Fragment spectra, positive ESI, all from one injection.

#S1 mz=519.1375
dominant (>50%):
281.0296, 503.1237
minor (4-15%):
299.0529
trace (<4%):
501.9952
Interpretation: Reads as siloxane background ion. This scan alone may not settle the call. Eluted at 55.5 min.

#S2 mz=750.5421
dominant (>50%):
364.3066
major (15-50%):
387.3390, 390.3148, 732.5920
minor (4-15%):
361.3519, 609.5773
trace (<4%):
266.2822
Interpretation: Ion formula probably C43H77NO7P+. This scan alone may not settle the call. Eluted at 55.6 min.

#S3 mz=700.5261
dominant (>50%):
364.2469 [C21H34NO4+]
major (15-50%):
337.2650
minor (4-15%):
682.5778
trace (<4%):
390.2942
Interpretation: The ion is C39H75NO7P+. Class: Glycerophospholipids. This scan alone may not settle the call. Eluted at 55.6 min.

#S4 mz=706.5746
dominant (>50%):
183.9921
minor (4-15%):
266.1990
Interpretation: Ion formula probably C39H81NO7P+. This scan alone may not settle the call. Eluted at 55.7 min.

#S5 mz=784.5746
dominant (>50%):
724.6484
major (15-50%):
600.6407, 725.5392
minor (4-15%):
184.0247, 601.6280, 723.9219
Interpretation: Ion formula probably C42H82NNaO8P+. What was isolated is the M+2 isotope of that ion. Eluted at 55.9 min.

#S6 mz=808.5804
dominant (>50%):
146.9817 [C2H5NaO4P+], 603.5344, 625.5162
major (15-50%):
184.0733, 749.5084 [C41H75NaO8P+ (loss of C3H9N)]
minor (4-15%):
265.2523 [C18H33O+], 467.2532 [C23H41NaO6P+], 808.5826 [C44H84NNaO8P+ (precursor)]
Interpretation: Tentatively the lipid PC 36:2 (C44H84NO8P, [M+Na]+). This scan alone may not settle the call. Eluted at 55.9 min.

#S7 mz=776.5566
dominant (>50%):
390.3130 [C21H45NO3P+]
major (15-50%):
387.3330
minor (4-15%):
635.6047, 758.6346
Interpretation: Tentatively the lipid PE 40:5 (C45H80NO8P, [M+H-H2O]+). This scan alone may not settle the call. Eluted at 56.0 min.

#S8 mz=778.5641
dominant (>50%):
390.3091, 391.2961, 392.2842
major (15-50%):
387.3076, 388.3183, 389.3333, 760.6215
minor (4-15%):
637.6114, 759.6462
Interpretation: Ion formula probably C45H79NO7P+. What was isolated is the M+2 isotope of that ion. Eluted at 56.0 min.

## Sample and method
Organism or sample type: Homo sapiens
Instrument: LTQ Orbitrap Velos
This injection: material: Calu-3 2B4 cells; method: lipidomics, positive mode; treatment: MERS-CoV expressing RFP infection; time: 0 hours
Project: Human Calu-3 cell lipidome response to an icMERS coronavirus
